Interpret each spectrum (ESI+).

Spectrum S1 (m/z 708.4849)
89.0596 (Intensität 22)[C4H9O2+]  111.0919 (Intensität 10)  133.0853 (Intensität 37)[C6H13O3+]  175.0949 (Intensität 9)[C8H15O4+]  177.1106 (Intensität 14)[C8H17O4+]  277.2125 (Intensität 23)  321.2405 (Intensität 9)[C20H33O3+]  691.4556 (Intensität 39)[C36H67O12+ (NH3 lost)]  692.4667 (Intensität 16)  708.4816 (Intensität 100)[C36H70NO12+ precursor]
What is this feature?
Tentative composition C36H70NO12+. Estimated probability 0.80. Eluted at 44.7 min.
Structure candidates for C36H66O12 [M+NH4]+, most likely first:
- CCCCCCCCc1ccc(OCCOCCOCCOCCOCCOCCOCCOCCOCCOCCOCCO)cc1: 0.05
- Octoxynol-11, CC(C)(C)CC(C)(C)c1ccc(OCCOCCOCCOCCOCCOCCOCCOCCOCCOCCOCCO)cc1: 0.05
- something else: 0.90

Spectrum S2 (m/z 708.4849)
57.0710 (Intensität 33)  87.0424 (Intensität 18)[C4H7O2+]  89.0603 (Intensität 100)[C4H9O2+]  111.0893 (Intensität 18)  133.0846 (Intensität 80)[C6H13O3+]  165.0894 (Intensität 16)[C10H13O2+]  175.0972 (Intensität 15)[C11H13NO+•]  177.1086 (Intensität 35)  233.1892 (Intensität 15)[C16H25O+]  277.2132 (Intensität 42)[C18H29O2+]
Annotation?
Tentatively Octoxynol-11, CC(C)(C)CC(C)(C)c1ccc(OCCOCCOCCOCCOCCOCCOCCOCCOCCOCCOCCO)cc1 (C36H66O12, [M+NH4]+). Estimated probability 0.55. Eluted at 44.7 min.
Structure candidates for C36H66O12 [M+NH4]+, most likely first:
- Octoxynol-11, CC(C)(C)CC(C)(C)c1ccc(OCCOCCOCCOCCOCCOCCOCCOCCOCCOCCOCCO)cc1: 0.55
- CCCCCCCCc1ccc(OCCOCCOCCOCCOCCOCCOCCOCCOCCOCCOCCO)cc1: 0.08
- something else: 0.37

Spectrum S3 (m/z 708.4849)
57.0705 (Intensität 57)[C4H9+ (piece *C(C)(C)C)]  87.0428 (Intensität 30)[C4H7O2+]  89.0594 (Intensität 100)[C4H9O2+ (piece *CCOCCO)]  97.0753 (Intensität 13)  111.0901 (Intensität 29)  121.0628 (Intensität 17)  133.0850 (Intensität 51)[C6H13O3+ (piece *CCOCCOCCO)]  165.0887 (Intensität 14)  233.1907 (Intensität 27)  277.2137 (Intensität 35)[C18H29O2+ (piece *CCOCCOc1ccc(C(C)(C)CC(C)(C)C)cc1)]
Annotation?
Likely Octoxynol-11, CC(C)(C)CC(C)(C)c1ccc(OCCOCCOCCOCCOCCOCCOCCOCCOCCOCCOCCO)cc1 (C36H66O12, [M+NH4]+). Estimated probability 0.73. Eluted at 44.7 min.
Structure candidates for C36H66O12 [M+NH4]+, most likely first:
- Octoxynol-11, CC(C)(C)CC(C)(C)c1ccc(OCCOCCOCCOCCOCCOCCOCCOCCOCCOCCOCCO)cc1: 0.73
- CCCCCCCCc1ccc(OCCOCCOCCOCCOCCOCCOCCOCCOCCOCCOCCO)cc1: 0.03
- something else: 0.24

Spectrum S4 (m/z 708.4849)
57.0706 (Intensität 43)[C4H9+]  87.0451 (Intensität 16)  89.0594 (Intensität 100)[C4H9O2+]  111.0896 (Intensität 26)  121.0625 (Intensität 12)  133.0849 (Intensität 97)[C6H13O3+]  165.0905 (Intensität 14)[C10H13O2+]  177.1126 (Intensität 26)[C8H17O4+]  233.1889 (Intensität 27)[C16H25O+]  277.2109 (Intensität 55)
What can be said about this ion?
Tentatively Octoxynol-11, CC(C)(C)CC(C)(C)c1ccc(OCCOCCOCCOCCOCCOCCOCCOCCOCCOCCOCCO)cc1 (C36H66O12, [M+NH4]+). Class: Benzene and substituted derivatives. Estimated probability 0.62. Eluted at 44.8 min.
Structure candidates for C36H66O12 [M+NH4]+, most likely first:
- Octoxynol-11, CC(C)(C)CC(C)(C)c1ccc(OCCOCCOCCOCCOCCOCCOCCOCCOCCOCCOCCO)cc1: 0.62
- CCCCCCCCc1ccc(OCCOCCOCCOCCOCCOCCOCCOCCOCCOCCOCCO)cc1: 0.03
- something else: 0.35

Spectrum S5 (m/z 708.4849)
57.0708 (Intensität 58)[C4H9+ (piece *C(C)(C)C)]  87.0430 (Intensität 16)[C4H7O2+]  89.0596 (Intensität 100)[C4H9O2+ (piece *CCOCCO)]  97.0778 (Intensität 11)  111.0909 (Intensität 16)  121.0633 (Intensität 14)[C8H9O+]  133.0835 (Intensität 39)  147.0814 (Intensität 14)  233.1920 (Intensität 22)  277.2126 (Intensität 22)[C18H29O2+ (piece *CCOCCOc1ccc(C(C)(C)CC(C)(C)C)cc1)]
Best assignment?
Likely Octoxynol-11, CC(C)(C)CC(C)(C)c1ccc(OCCOCCOCCOCCOCCOCCOCCOCCOCCOCCOCCO)cc1 (C36H66O12, [M+NH4]+). Estimated probability 0.73. Eluted at 44.8 min.
Structure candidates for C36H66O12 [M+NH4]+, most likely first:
- Octoxynol-11, CC(C)(C)CC(C)(C)c1ccc(OCCOCCOCCOCCOCCOCCOCCOCCOCCOCCOCCO)cc1: 0.73
- CCCCCCCCc1ccc(OCCOCCOCCOCCOCCOCCOCCOCCOCCOCCOCCO)cc1: 0.03
- something else: 0.24

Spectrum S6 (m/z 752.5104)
89.0590 (Intensität 16)[C4H9O2+]  97.0751 (Intensität 11)  111.0911 (Intensität 16)  133.0845 (Intensität 27)[C6H13O3+]  177.1130 (Intensität 13)[C11H15NO+•]  277.2160 (Intensität 8)[C18H29O2+]  735.4865 (Intensität 30)[C38H71O13+ (NH3 lost)]  736.4918 (Intensität 17)  737.4937 (Intensität 5)  752.5125 (Intensität 100)[C38H74NO13+ precursor]
Identity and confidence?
Tentative composition C38H74NO13+. Estimated probability 0.57. Eluted at 44.9 min.
Structure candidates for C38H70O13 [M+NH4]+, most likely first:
- CCCCCCCCc1ccc(OCCOCCOCCOCCOCCOCCOCCOCCOCCOCCOCCOCCO)cc1: 0.13
- CC(C)(C)CC(C)(C)c1ccc(OCCOCCOCCOCCOCCOCCOCCOCCOCCOCCOCCOCCO)cc1: 0.08
- something else: 0.79

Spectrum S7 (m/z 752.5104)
57.0709 (Intensität 25)  87.0423 (Intensität 30)  89.0591 (Intensität 92)[C4H9O2+ (piece *CCOCCO)]  111.0931 (Intensität 13)  131.0683 (Intensität 20)  133.0858 (Intensität 100)[C6H13O3+ (piece *CCOCCOCCO)]  177.1101 (Intensität 36)[C8H17O4+ (piece *CCOCCOCCOCCO)]  233.1878 (Intensität 17)[C16H25O+ (piece *CCOc1ccc(C(C)(C)CC(C)(C)C)cc1)]  277.2120 (Intensität 28)  321.2386 (Intensität 12)[C20H33O3+ (piece *CCOCCOCCOc1ccc(C(C)(C)CC(C)(C)C)cc1)]
Which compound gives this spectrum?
Likely CC(C)(C)CC(C)(C)c1ccc(OCCOCCOCCOCCOCCOCCOCCOCCOCCOCCOCCOCCO)cc1 (C38H70O13, [M+NH4]+). Class: Benzene and substituted derivatives. A better scan would help confirm this. Estimated probability 0.71. Eluted at 44.9 min.
Structure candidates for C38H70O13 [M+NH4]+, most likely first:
- CC(C)(C)CC(C)(C)c1ccc(OCCOCCOCCOCCOCCOCCOCCOCCOCCOCCOCCOCCO)cc1: 0.71
- CCCCCCCCc1ccc(OCCOCCOCCOCCOCCOCCOCCOCCOCCOCCOCCOCCO)cc1: 0.03
- something else: 0.26

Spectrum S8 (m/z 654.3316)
59.0605 (Intensität 4)  97.0771 (Intensität 6)  111.0892 (Intensität 7)  581.2388 (Intensität 27)[C29H43O8P2+ (C4H11N lost)]  582.2465 (Intensität 7)  637.3034 (Intensität 100)[C33H51O8P2+ (NH3 lost)]  637.4759 (Intensität 5)  637.5361 (Intensität 4)  638.3027 (Intensität 33)  639.3035 (Intensität 9)
What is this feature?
Likely formula C33H50O8P2 ([M+NH4]+, ion C33H54NO8P2+). A better scan would help confirm this. Estimated probability 0.70. Eluted at 45.5 min.
Structure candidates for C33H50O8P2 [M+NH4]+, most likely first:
- CC(C)(C)c1ccc(OP2(=O)OCC3(CO2)COP(=O)(Oc2ccc(C(C)(C)C)cc2C(C)(C)C)OC3)c(C(C)(C)C)c1: 0.29
- something else: 0.71

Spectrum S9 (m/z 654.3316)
97.0789 (Intensität 5)  111.0922 (Intensität 10)  393.0813 (Intensität 11)[C15H23O8P2+]  525.1779 (Intensität 32)[C25H35O8P2+]  526.1785 (Intensität 9)  581.2381 (Intensität 100)[C29H43O8P2+ (C4H11N lost)]  582.2447 (Intensität 31)[C29H44O8P2+•]  583.2350 (Intensität 6)  637.2981 (Intensität 48)[C33H51O8P2+ (NH3 lost)]  638.3090 (Intensität 16)[C33H52O8P2+•]
Identity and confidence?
Likely formula C33H50O8P2 ([M+NH4]+, ion C33H54NO8P2+). A better scan would help confirm this. Estimated probability 0.70. Eluted at 45.5 min.
Structure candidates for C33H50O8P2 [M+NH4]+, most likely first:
- CC(C)(C)c1ccc(OP2(=O)OCC3(CO2)COP(=O)(Oc2ccc(C(C)(C)C)cc2C(C)(C)C)OC3)c(C(C)(C)C)c1: 0.29
- something else: 0.71

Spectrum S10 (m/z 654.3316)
57.0713 (Intensität 23)  97.0762 (Intensität 13)  147.1171 (Intensität 18)[C11H15+]  337.0212 (Intensität 43)  393.0868 (Intensität 43)  469.1165 (Intensität 22)[C21H27O8P2+]  525.1758 (Intensität 74)[C25H35O8P2+]  526.1732 (Intensität 20)[C24H34NO8P2+]  581.2373 (Intensität 100)[C29H43O8P2+ (C4H11N lost)]  582.2452 (Intensität 27)[C29H44O8P2+•]
Annotation?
Tentative composition C33H54NO8P2+. Estimated probability 0.75. Eluted at 45.5 min.

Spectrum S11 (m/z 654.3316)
59.0587 (Intensität 3)  97.0734 (Intensität 5)  111.0930 (Intensität 4)  125.1085 (Intensität 3)  581.2415 (Intensität 34)[C29H43O8P2+ (C4H11N lost)]  582.2433 (Intensität 10)  637.3016 (Intensität 100)[C33H51O8P2+ (NH3 lost)]  637.4985 (Intensität 5)  638.3058 (Intensität 38)  639.3163 (Intensität 9)
What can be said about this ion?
Likely formula C33H50O8P2 ([M+NH4]+, ion C33H54NO8P2+). A better scan would help confirm this. Estimated probability 0.70. Eluted at 45.5 min.
Structure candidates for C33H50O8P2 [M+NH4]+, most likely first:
- CC(C)(C)c1ccc(OP2(=O)OCC3(CO2)COP(=O)(Oc2ccc(C(C)(C)C)cc2C(C)(C)C)OC3)c(C(C)(C)C)c1: 0.29
- something else: 0.71

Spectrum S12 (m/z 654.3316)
97.0744 (Intensität 9)  111.0909 (Intensität 9)  337.0277 (Intensität 5)  393.0843 (Intensität 9)[C15H23O8P2+]  525.1783 (Intensität 26)[C25H35O8P2+]  526.1782 (Intensität 7)  581.2408 (Intensität 100)[C29H43O8P2+ (C4H11N lost)]  582.2419 (Intensität 28)  637.3005 (Intensität 49)[C33H51O8P2+ (NH3 lost)]  638.3045 (Intensität 20)
Annotation?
Likely formula C33H50O8P2 ([M+NH4]+, ion C33H54NO8P2+). A better scan would help confirm this. Estimated probability 0.70. Eluted at 45.5 min.
Structure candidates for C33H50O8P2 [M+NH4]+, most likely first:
- CC(C)(C)c1ccc(OP2(=O)OCC3(CO2)COP(=O)(Oc2ccc(C(C)(C)C)cc2C(C)(C)C)OC3)c(C(C)(C)C)c1: 0.29
- something else: 0.71

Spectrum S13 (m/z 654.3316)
57.0699 (Intensität 20)[C4H9+]  111.0890 (Intensität 19)  337.0213 (Intensität 45)[C11H15O8P2+]  393.0833 (Intensität 43)[C15H23O8P2+]  469.1158 (Intensität 19)[C21H27O8P2+]  470.1275 (Intensität 10)  525.1766 (Intensität 73)[C25H35O8P2+]  526.1801 (Intensität 20)  581.2389 (Intensität 100)[C29H43O8P2+ (C4H11N lost)]  582.2455 (Intensität 28)[C29H44O8P2+•]
Identity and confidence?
Likely formula C33H50O8P2 ([M+NH4]+, ion C33H54NO8P2+). Estimated probability 0.73. Eluted at 45.5 min.
Structure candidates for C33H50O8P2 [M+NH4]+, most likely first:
- CC(C)(C)c1ccc(OP2(=O)OCC3(CO2)COP(=O)(Oc2ccc(C(C)(C)C)cc2C(C)(C)C)OC3)c(C(C)(C)C)c1: 0.46
- something else: 0.54

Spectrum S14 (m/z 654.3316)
59.0587 (Intensität 4)  111.0899 (Intensität 7)  525.1745 (Intensität 4)  581.2397 (Intensität 32)[C29H43O8P2+ (C4H11N lost)]  582.2414 (Intensität 10)  637.3030 (Intensität 100)[C33H51O8P2+ (NH3 lost)]  637.5053 (Intensität 5)  637.5858 (Intensität 3)  638.3059 (Intensität 38)  639.3064 (Intensität 6)
What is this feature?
Likely formula C33H50O8P2 ([M+NH4]+, ion C33H54NO8P2+). A better scan would help confirm this. Estimated probability 0.70. Eluted at 45.5 min.
Structure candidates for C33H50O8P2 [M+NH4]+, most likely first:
- CC(C)(C)c1ccc(OP2(=O)OCC3(CO2)COP(=O)(Oc2ccc(C(C)(C)C)cc2C(C)(C)C)OC3)c(C(C)(C)C)c1: 0.29
- something else: 0.71

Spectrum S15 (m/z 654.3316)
111.0917 (Intensität 11)  337.0174 (Intensität 5)  393.0876 (Intensität 9)  525.1796 (Intensität 22)[C25H35O8P2+]  526.1880 (Intensität 4)  581.2388 (Intensität 100)[C29H43O8P2+ (C4H11N lost)]  582.2445 (Intensität 26)  583.2416 (Intensität 5)  637.3031 (Intensität 42)[C33H51O8P2+ (NH3 lost)]  638.3091 (Intensität 16)
Which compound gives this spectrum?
Likely formula C33H50O8P2 ([M+NH4]+, ion C33H54NO8P2+). A better scan would help confirm this. Estimated probability 0.70. Eluted at 45.5 min.
Structure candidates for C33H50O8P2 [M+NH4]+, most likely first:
- CC(C)(C)c1ccc(OP2(=O)OCC3(CO2)COP(=O)(Oc2ccc(C(C)(C)C)cc2C(C)(C)C)OC3)c(C(C)(C)C)c1: 0.29
- something else: 0.71

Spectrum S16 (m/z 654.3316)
57.0707 (Intensität 29)[C4H9+]  111.0919 (Intensität 13)  147.1150 (Intensität 12)[C11H15+]  337.0199 (Intensität 46)  393.0826 (Intensität 45)[C15H23O8P2+]  469.1128 (Intensität 18)[C21H27O8P2+]  525.1810 (Intensität 67)[C25H35O8P2+]  526.1818 (Intensität 26)  581.2396 (Intensität 100)[C29H43O8P2+ (C4H11N lost)]  582.2463 (Intensität 34)[C29H44O8P2+•]
Best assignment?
Likely formula C33H50O8P2 ([M+NH4]+, ion C33H54NO8P2+). Estimated probability 0.74. Eluted at 45.5 min.
Structure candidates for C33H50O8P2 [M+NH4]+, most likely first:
- CC(C)(C)c1ccc(OP2(=O)OCC3(CO2)COP(=O)(Oc2ccc(C(C)(C)C)cc2C(C)(C)C)OC3)c(C(C)(C)C)c1: 0.46
- something else: 0.54

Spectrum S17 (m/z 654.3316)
97.0756 (Intensität 5)  111.0906 (Intensität 7)  525.1772 (Intensität 2)  581.2406 (Intensität 33)[C29H43O8P2+ (C4H11N lost)]  582.2400 (Intensität 12)  637.3016 (Intensität 100)[C33H51O8P2+ (NH3 lost)]  637.5798 (Intensität 3)  638.3055 (Intensität 33)  638.5096 (Intensität 2)  639.3074 (Intensität 5)
Identity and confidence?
Likely formula C33H50O8P2 ([M+NH4]+, ion C33H54NO8P2+). A better scan would help confirm this. Estimated probability 0.70. Eluted at 45.5 min.
Structure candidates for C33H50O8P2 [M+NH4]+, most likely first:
- CC(C)(C)c1ccc(OP2(=O)OCC3(CO2)COP(=O)(Oc2ccc(C(C)(C)C)cc2C(C)(C)C)OC3)c(C(C)(C)C)c1: 0.29
- something else: 0.71

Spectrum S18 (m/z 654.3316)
97.0778 (Intensität 5)  111.0908 (Intensität 6)  337.0184 (Intensität 5)  393.0890 (Intensität 6)  525.1761 (Intensität 29)[C25H35O8P2+]  581.2399 (Intensität 100)[C29H43O8P2+ (C4H11N lost)]  582.2457 (Intensität 32)  583.2502 (Intensität 6)  637.3010 (Intensität 50)[C33H51O8P2+ (NH3 lost)]  638.3033 (Intensität 18)
Identity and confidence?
Likely formula C33H50O8P2 ([M+NH4]+, ion C33H54NO8P2+). A better scan would help confirm this. Estimated probability 0.70. Eluted at 45.5 min.
Structure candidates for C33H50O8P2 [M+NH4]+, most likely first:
- CC(C)(C)c1ccc(OP2(=O)OCC3(CO2)COP(=O)(Oc2ccc(C(C)(C)C)cc2C(C)(C)C)OC3)c(C(C)(C)C)c1: 0.29
- something else: 0.71

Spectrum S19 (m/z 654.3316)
57.0709 (Intensität 18)  147.1156 (Intensität 13)[C11H15+]  239.0463 (Intensität 10)  337.0223 (Intensität 41)  393.0809 (Intensität 49)  469.1165 (Intensität 22)[C21H27O8P2+]  525.1793 (Intensität 77)[C25H35O8P2+]  526.1797 (Intensität 19)  581.2401 (Intensität 100)[C29H43O8P2+ (C4H11N lost)]  582.2465 (Intensität 30)[C29H44O8P2+•]
Which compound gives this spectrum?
Likely formula C33H50O8P2 ([M+NH4]+, ion C33H54NO8P2+). Estimated probability 0.74. Eluted at 45.6 min.
Structure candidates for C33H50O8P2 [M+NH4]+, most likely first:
- CC(C)(C)c1ccc(OP2(=O)OCC3(CO2)COP(=O)(Oc2ccc(C(C)(C)C)cc2C(C)(C)C)OC3)c(C(C)(C)C)c1: 0.46
- something else: 0.54

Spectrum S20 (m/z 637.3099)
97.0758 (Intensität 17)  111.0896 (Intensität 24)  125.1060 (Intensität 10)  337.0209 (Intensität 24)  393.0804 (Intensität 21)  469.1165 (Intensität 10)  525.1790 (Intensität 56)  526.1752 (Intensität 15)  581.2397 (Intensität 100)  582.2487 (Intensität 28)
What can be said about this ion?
By mass alone: 97.0758 C5H9N2+. Eluted at 45.6 min.

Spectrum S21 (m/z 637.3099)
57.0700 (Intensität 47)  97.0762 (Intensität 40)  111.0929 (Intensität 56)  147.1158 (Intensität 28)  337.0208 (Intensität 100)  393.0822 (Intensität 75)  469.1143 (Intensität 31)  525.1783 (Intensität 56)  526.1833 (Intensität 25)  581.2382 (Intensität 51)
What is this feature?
By mass alone: 147.1158 C11H15+, 97.0762 C5H9N2+, 57.0700 C4H9+. Eluted at 45.6 min.

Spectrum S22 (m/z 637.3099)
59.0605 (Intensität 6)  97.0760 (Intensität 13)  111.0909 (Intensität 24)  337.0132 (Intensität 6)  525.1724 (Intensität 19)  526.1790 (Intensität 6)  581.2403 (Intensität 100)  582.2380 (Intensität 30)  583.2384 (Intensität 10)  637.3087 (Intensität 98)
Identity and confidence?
By mass alone: 111.0909 C6H11N2+, 97.0760 C5H9N2+, 59.0605 C2H7N2+. Eluted at 45.6 min.

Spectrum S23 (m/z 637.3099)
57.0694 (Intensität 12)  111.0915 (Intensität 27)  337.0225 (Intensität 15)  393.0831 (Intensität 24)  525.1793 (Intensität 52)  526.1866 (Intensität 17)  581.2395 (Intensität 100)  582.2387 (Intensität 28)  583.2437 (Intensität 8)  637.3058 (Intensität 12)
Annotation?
By mass alone: 111.0915 C6H11N2+, 57.0694 C4H9+. Eluted at 45.6 min.

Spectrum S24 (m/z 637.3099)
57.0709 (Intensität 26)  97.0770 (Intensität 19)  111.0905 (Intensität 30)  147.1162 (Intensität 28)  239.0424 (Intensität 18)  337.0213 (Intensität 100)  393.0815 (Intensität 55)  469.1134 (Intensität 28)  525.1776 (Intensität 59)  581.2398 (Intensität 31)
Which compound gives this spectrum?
By mass alone: 147.1162 C11H15+. Eluted at 45.6 min.

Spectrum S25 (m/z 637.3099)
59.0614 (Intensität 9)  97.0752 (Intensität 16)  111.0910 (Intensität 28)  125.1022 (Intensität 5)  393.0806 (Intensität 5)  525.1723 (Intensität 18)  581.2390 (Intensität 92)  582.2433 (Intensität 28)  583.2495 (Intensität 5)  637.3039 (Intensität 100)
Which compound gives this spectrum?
By mass alone: 111.0910 C6H11N2+, 97.0752 C5H9N2+. Eluted at 45.6 min.

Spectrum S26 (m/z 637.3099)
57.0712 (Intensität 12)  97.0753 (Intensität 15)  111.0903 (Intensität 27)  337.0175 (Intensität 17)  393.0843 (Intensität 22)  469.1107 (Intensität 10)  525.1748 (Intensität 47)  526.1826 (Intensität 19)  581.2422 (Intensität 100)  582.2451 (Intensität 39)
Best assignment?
By mass alone: 97.0753 C5H9N2+. Eluted at 45.6 min.

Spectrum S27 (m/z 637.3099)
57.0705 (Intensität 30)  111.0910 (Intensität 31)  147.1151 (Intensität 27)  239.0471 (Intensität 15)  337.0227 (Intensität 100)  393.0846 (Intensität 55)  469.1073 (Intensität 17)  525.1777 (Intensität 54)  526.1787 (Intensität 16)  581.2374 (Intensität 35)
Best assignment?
By mass alone: 111.0910 C6H11N2+, 57.0705 C4H9+. Eluted at 45.6 min.

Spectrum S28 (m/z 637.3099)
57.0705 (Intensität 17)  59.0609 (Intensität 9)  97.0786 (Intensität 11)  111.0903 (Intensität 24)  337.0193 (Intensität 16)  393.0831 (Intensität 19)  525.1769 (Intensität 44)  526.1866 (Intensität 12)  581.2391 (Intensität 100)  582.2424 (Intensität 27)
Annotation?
By mass alone: 59.0609 C2H7N2+, 57.0705 C4H9+. Eluted at 45.7 min.

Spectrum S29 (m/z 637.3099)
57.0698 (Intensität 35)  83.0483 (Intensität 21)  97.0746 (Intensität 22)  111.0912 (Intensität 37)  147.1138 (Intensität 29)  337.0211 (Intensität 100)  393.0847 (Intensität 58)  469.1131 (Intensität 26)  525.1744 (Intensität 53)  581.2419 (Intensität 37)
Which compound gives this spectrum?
By mass alone: 111.0912 C6H11N2+, 57.0698 C4H9+. Eluted at 45.7 min.

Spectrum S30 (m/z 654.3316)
97.0750 (Intensität 4)  111.0906 (Intensität 5)  525.1788 (Intensität 4)  581.2390 (Intensität 33)[C29H43O8P2+ (C4H11N lost)]  582.2413 (Intensität 9)  583.2432 (Intensität 2)  637.3021 (Intensität 100)[C33H51O8P2+ (NH3 lost)]  638.3049 (Intensität 37)  639.3057 (Intensität 8)
What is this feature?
Likely formula C33H50O8P2 ([M+NH4]+, ion C33H54NO8P2+). A better scan would help confirm this. Estimated probability 0.70. Eluted at 45.7 min.
Structure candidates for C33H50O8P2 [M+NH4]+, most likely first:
- CC(C)(C)c1ccc(OP2(=O)OCC3(CO2)COP(=O)(Oc2ccc(C(C)(C)C)cc2C(C)(C)C)OC3)c(C(C)(C)C)c1: 0.29
- something else: 0.71

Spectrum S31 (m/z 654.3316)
111.0912 (Intensität 6)  393.0832 (Intensität 6)[C15H23O8P2+]  525.1777 (Intensität 25)[C25H35O8P2+]  526.1801 (Intensität 7)  581.2394 (Intensität 100)[C29H43O8P2+ (C4H11N lost)]  582.2432 (Intensität 32)  583.2464 (Intensität 5)  637.3028 (Intensität 47)[C33H51O8P2+ (NH3 lost)]  638.3060 (Intensität 15)  639.3044 (Intensität 5)
Annotation?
Likely formula C33H50O8P2 ([M+NH4]+, ion C33H54NO8P2+). A better scan would help confirm this. Estimated probability 0.70. Eluted at 45.7 min.
Structure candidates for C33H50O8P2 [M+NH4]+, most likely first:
- CC(C)(C)c1ccc(OP2(=O)OCC3(CO2)COP(=O)(Oc2ccc(C(C)(C)C)cc2C(C)(C)C)OC3)c(C(C)(C)C)c1: 0.29
- something else: 0.71

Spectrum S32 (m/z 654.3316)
57.0706 (Intensität 26)[C4H9+]  111.0900 (Intensität 9)  147.1157 (Intensität 11)[C11H15+]  337.0220 (Intensität 41)  393.0847 (Intensität 45)[C15H23O8P2+]  469.1167 (Intensität 17)[C21H27O8P2+]  525.1770 (Intensität 70)[C25H35O8P2+]  526.1815 (Intensität 19)  581.2396 (Intensität 100)[C29H43O8P2+ (C4H11N lost)]  582.2412 (Intensität 29)
Best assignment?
Likely formula C33H50O8P2 ([M+NH4]+, ion C33H54NO8P2+). Estimated probability 0.75. Eluted at 45.7 min.
Structure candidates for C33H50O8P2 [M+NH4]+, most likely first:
- CC(C)(C)c1ccc(OP2(=O)OCC3(CO2)COP(=O)(Oc2ccc(C(C)(C)C)cc2C(C)(C)C)OC3)c(C(C)(C)C)c1: 0.46
- something else: 0.54

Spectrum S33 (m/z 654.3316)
97.0784 (Intensität 3)  111.0911 (Intensität 4)  525.1826 (Intensität 2)  581.2386 (Intensität 31)[C29H43O8P2+ (C4H11N lost)]  582.2422 (Intensität 11)  637.3028 (Intensität 100)[C33H51O8P2+ (NH3 lost)]  637.6240 (Intensität 2)  638.3056 (Intensität 37)  638.4989 (Intensität 3)  639.3116 (Intensität 7)
Best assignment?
Likely formula C33H50O8P2 ([M+NH4]+, ion C33H54NO8P2+). A better scan would help confirm this. Estimated probability 0.70. Eluted at 45.8 min.
Structure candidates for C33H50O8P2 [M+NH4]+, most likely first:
- CC(C)(C)c1ccc(OP2(=O)OCC3(CO2)COP(=O)(Oc2ccc(C(C)(C)C)cc2C(C)(C)C)OC3)c(C(C)(C)C)c1: 0.29
- something else: 0.71

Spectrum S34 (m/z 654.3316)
337.0220 (Intensität 4)  393.0815 (Intensität 7)[C15H23O8P2+]  525.1786 (Intensität 23)[C25H35O8P2+]  526.1823 (Intensität 8)  581.2403 (Intensität 100)[C29H43O8P2+ (C4H11N lost)]  582.2426 (Intensität 36)  583.2426 (Intensität 7)  637.2993 (Intensität 44)[C33H51O8P2+ (NH3 lost)]  638.3074 (Intensität 16)[C33H52O8P2+•]  639.3019 (Intensität 4)
Best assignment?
Likely formula C33H50O8P2 ([M+NH4]+, ion C33H54NO8P2+). A better scan would help confirm this. Estimated probability 0.70. Eluted at 45.8 min.
Structure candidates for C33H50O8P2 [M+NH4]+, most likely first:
- CC(C)(C)c1ccc(OP2(=O)OCC3(CO2)COP(=O)(Oc2ccc(C(C)(C)C)cc2C(C)(C)C)OC3)c(C(C)(C)C)c1: 0.29
- something else: 0.71

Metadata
Organism or sample type: Sarcandra hainanensis
MS platform: 6520B Q-TOF LC/MS
Preparation in this study: Plant extract analysed by UPLC-MS/MS on an Agilent 6520B Q-TOF in positive mode, with separate acquisitions for precursor ranges 200-400, 400-600 and 600-1000.
Study design: UPLC-MS/MS profiling of a Sarcandra hainanensis plant extract to discover lindenane sesquiterpenoids. Runs differ only by the precursor m/z range acquired; there is no comparison between experimental groups.
Run details: material: plant extract
Dataset: UPLC-MS/MS data of Sarcandra hainanensis extract
MassIVE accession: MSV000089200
